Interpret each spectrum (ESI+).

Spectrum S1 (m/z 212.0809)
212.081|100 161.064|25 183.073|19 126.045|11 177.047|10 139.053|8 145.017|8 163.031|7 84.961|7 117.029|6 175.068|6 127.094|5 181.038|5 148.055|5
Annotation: Ion formula probably C12H10N3O+. A better scan would help confirm this. Retention 2.5 min.

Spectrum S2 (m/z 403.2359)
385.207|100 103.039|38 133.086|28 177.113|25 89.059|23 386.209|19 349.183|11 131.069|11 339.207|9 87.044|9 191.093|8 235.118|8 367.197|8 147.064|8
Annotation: Reads as magnesium adduct ion (MgC14H36N4O6Na+). Estimated probability 0.73. Retention 2.5 min.

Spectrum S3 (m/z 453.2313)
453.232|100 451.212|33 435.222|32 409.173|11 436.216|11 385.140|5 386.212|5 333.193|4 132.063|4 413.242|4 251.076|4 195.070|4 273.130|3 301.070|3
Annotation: Ion formula probably C19H34N4NaO7+. This ion alone may not settle the call. Retention 2.5 min.

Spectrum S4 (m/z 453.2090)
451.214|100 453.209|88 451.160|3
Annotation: Ion formula C18H38KO10+; adduct and structure open. This ion alone may not settle the call. Retention 2.6 min.

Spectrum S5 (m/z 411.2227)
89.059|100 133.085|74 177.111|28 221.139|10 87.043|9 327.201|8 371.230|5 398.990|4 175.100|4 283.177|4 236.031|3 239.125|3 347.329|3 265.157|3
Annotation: Ion formula probably C18H35O10+. A better scan would help confirm this. Estimated probability 0.78. Retention 2.6 min.
Peak formulas, by exact mass: 327.201 C14H31O8+ loss of C4H4O2; 221.139 C10H21O5+ loss of C8H14O5; 89.059 C4H9O2+; 87.043 C4H7O2+

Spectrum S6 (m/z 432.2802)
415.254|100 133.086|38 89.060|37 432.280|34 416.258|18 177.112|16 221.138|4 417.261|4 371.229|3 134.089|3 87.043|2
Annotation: Likely Nonaethylene glycol, OCCOCCOCCOCCOCCOCCOCCOCCOCCO (C18H38O10, [M+NH4]+). Estimated probability 0.87. Retention 2.6 min.
Ranked candidates for C18H38O10 [M+NH4]+: Nonaethylene glycol, OCCOCCOCCOCCOCCOCCOCCOCCOCCO, p=87%; not listed, p=13%
Peak formulas, by exact mass: 432.280 precursor; 415.254 C18H39O10+ loss of NH3; 221.138 C10H21O5+ from *CCOCCOCCOCCOCCO; 89.060 C4H9O2+ from *CCOCCO

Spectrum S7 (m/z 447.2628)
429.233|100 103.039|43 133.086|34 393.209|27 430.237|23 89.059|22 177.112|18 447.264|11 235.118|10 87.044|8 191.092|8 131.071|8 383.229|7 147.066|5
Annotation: Small ions: 131.071 C6H11O3+, 103.039 C4H7O3+, 89.059 C4H9O2+, 87.044 C4H7O2+. Commonly read as 89.059 (polyethylene glycol unit), though other structures fit. No formula scored well. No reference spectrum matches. Retention 2.6 min.

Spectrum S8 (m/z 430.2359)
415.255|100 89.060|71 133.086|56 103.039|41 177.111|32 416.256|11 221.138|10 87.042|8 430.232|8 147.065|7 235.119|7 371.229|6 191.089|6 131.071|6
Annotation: Small ions: 103.039 C4H7O3+, 89.060 C4H9O2+. Commonly read as 89.060 (polyethylene glycol unit), though other structures fit. No formula scored well. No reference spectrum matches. Retention 2.6 min.

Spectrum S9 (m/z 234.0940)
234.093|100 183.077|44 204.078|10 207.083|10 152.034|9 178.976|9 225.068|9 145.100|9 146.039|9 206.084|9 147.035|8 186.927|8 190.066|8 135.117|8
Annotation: Neutral losses: HCN to 207.083. Small ions: 145.100 C11H13+, 135.117 C10H15+. No formula scored well. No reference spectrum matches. Retention 2.6 min.

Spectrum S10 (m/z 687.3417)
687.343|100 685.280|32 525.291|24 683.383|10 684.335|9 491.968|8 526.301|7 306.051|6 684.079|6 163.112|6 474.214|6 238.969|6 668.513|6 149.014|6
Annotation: Ion formula probably C28H56NaO17+. A better scan would help confirm this. Retention 2.6 min.

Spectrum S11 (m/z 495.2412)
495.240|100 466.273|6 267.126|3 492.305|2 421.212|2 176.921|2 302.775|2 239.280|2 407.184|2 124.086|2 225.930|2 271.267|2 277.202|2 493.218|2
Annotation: Ion formula probably C20H40NaO12+. A better scan would help confirm this. Retention 2.7 min.

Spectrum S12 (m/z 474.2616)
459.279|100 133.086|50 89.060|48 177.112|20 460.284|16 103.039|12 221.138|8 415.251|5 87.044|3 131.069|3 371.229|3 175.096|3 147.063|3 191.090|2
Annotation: Small ions: 103.039 C4H7O3+, 89.060 C4H9O2+. Commonly read as 89.060 (polyethylene glycol unit), though other structures fit. No formula scored well. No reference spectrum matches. Retention 2.7 min.

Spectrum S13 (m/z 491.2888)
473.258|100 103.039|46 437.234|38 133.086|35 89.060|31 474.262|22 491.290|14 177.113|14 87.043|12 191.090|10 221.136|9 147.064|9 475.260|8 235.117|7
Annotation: Ion formula probably C28H44O5P+. This spectrum alone may not be enough to confirm it. Retention 2.7 min.

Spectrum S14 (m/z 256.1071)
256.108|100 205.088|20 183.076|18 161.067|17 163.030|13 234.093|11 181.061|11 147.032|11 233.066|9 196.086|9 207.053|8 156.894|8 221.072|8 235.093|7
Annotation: Neutral losses: C2H4O2 to 196.086. No formula scored well. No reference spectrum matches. Retention 2.7 min.

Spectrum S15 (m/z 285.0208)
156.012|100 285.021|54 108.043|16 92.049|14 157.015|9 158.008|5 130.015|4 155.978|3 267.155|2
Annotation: Likely Sulfachloropyridazine, Nc1ccc(S(=O)(=O)Nc2ccc(Cl)nn2)cc1 (C10H9ClN4O2S, [M+H]+). Estimated probability 0.88. Retention 2.7 min.
Ranked candidates for C10H9ClN4O2S [M+H]+: Sulfachloropyridazine, Nc1ccc(S(=O)(=O)Nc2ccc(Cl)nn2)cc1, p=88%; Sulfaclozine, Nc1ccc(S(=O)(=O)Nc2cncc(Cl)n2)cc1, p=4%; not listed, p=8%
Peak formulas, by exact mass: 285.021 precursor; 156.012 C6H6NO2S+ from *S(=O)(=O)c1ccc(N)cc1; 108.043 C6H6NO+ loss of C4H4ClN3OS; 92.049 C6H6N+ from *c1ccc(N)cc1

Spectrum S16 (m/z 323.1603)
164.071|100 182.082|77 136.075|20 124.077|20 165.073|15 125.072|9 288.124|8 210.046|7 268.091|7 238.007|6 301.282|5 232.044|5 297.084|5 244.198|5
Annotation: Ion formula probably C16H23N2O5+. A better scan would help confirm this. Estimated probability 0.82. Retention 2.8 min.
Peak formulas, by exact mass: 164.071 C9H10NO2+ loss of C7H13NO3; 136.075 C8H10NO+ loss of C8H13NO4

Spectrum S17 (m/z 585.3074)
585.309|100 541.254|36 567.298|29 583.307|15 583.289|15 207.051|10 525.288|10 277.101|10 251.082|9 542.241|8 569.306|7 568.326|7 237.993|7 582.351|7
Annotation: Ion formula probably C34H41N4O5+. Class: Tetrapyrroles and derivatives. Estimated probability 0.63. Retention 2.8 min.
Ranked candidates for C34H40N4O5 [M+H]+: CCc1c2[nH]c(c1C)C=C1NC(=Cc3[nH]c(c(C)c3CCC(=O)O)C=c3[nH]c(c(C)c3CC)=C2)C2(CCC(=O)O2)C1(C)O, p=7%; CCc1c2[nH]c(c1C)C=c1[nH]c(c(C)c1CC)=Cc1[nH]c(c(CCC(=O)O)c1C)C=C1NC(=C2)C(C)(O)C12CCC(=O)O2, p=5%; CCc1c2[nH]c(c1C)C=c1[nH]c(c(CCC(=O)O)c1C)=Cc1[nH]c(c(C)c1CCC(=O)O)C=C1NC(=C2)C(C)(CC)C1=O, p=4%; not listed, p=84%
Peak formulas, by exact mass: 585.309 precursor; 567.298 C34H39N4O4+ loss of H2O; 541.254 C32H35N3O5+•; 525.288 C32H37N4O3+ loss of C2H4O2; 277.101 C22H13+; 251.082 C15H11N2O2+; 207.051 C8H7N4O3+

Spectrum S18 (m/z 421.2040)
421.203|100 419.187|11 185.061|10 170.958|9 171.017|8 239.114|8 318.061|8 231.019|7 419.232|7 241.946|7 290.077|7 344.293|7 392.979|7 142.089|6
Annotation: Ion formula probably C17H34NaO10+. This ion alone may not settle the call. Retention 2.8 min.

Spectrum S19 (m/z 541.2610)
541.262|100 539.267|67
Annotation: Ion formula probably C22H46KO12+. This ion alone may not settle the call. Retention 2.8 min.

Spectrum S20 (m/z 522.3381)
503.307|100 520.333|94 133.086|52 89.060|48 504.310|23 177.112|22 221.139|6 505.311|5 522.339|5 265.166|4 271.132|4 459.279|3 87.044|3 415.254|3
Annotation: Small ions: 89.060 C4H9O2+. Commonly read as 89.060 (polyethylene glycol unit), though other structures fit. No formula scored well. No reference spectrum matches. Retention 2.8 min.

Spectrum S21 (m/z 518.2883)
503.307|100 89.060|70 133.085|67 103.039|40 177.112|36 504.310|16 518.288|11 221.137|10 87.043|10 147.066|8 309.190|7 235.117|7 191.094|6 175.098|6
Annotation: Small ions: 103.039 C4H7O3+, 89.060 C4H9O2+, 87.043 C4H7O2+. Commonly read as 89.060 (polyethylene glycol unit), though other structures fit. No formula scored well. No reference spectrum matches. Retention 2.8 min.

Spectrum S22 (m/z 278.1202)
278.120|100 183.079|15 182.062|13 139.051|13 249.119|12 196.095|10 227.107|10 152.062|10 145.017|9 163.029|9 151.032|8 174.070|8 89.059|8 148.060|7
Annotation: Small ions: 89.059 C4H9O2+. Commonly read as 89.059 (polyethylene glycol unit), though other structures fit. No formula scored well. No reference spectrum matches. Retention 2.8 min.

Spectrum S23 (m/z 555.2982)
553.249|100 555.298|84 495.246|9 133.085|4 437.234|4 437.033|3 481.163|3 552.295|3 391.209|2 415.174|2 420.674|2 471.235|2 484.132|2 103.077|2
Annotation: Ion formula C23H48NaO13+; adduct and structure open. This ion alone may not settle the call. Retention 2.8 min.

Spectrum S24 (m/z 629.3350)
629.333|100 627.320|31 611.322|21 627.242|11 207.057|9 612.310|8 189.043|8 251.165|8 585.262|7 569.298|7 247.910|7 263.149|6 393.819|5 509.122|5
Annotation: Neutral losses: NH3 to 612.310, H2O to 611.322. No formula scored well. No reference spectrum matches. Retention 2.8 min.

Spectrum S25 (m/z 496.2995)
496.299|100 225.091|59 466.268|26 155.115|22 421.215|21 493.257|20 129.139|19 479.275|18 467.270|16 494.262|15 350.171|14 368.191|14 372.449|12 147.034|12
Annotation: No formula scored well. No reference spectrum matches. Retention 2.8 min.

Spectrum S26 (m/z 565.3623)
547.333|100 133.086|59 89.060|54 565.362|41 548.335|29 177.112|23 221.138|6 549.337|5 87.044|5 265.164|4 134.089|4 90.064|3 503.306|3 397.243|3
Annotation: Small ions: 89.060 C4H9O2+, 87.044 C4H7O2+. Commonly read as 89.060 (polyethylene glycol unit), though other structures fit. No formula scored well. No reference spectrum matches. Retention 2.9 min.

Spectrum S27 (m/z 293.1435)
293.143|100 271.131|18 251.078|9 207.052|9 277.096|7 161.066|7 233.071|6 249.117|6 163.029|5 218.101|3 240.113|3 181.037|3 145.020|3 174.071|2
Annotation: Reads as calcium adduct ion (CaC15H25O3+). Estimated probability 0.55. Retention 2.9 min.

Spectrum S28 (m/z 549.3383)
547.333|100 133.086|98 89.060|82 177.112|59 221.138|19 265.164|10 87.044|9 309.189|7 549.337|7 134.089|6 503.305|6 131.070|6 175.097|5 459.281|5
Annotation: Small ions: 131.070 C6H11O3+, 89.060 C4H9O2+, 87.044 C4H7O2+. Commonly read as 89.060 (polyethylene glycol unit), though other structures fit. No formula scored well. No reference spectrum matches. Retention 2.9 min.

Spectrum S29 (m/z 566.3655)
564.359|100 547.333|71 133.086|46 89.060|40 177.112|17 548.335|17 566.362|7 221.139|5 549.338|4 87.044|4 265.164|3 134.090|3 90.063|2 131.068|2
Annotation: Small ions: 89.060 C4H9O2+. Commonly read as 89.060 (polyethylene glycol unit), though other structures fit. No formula scored well. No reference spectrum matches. Retention 2.9 min.

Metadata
Organism: Homo sapiens
MS platform: maXis impact HD
Preparation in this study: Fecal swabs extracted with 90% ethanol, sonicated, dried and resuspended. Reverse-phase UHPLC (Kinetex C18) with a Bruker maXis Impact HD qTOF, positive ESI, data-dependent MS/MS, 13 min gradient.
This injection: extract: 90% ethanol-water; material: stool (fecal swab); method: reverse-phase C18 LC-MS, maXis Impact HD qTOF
Dataset: American Gut Phase 1 - Metabolomics
Repository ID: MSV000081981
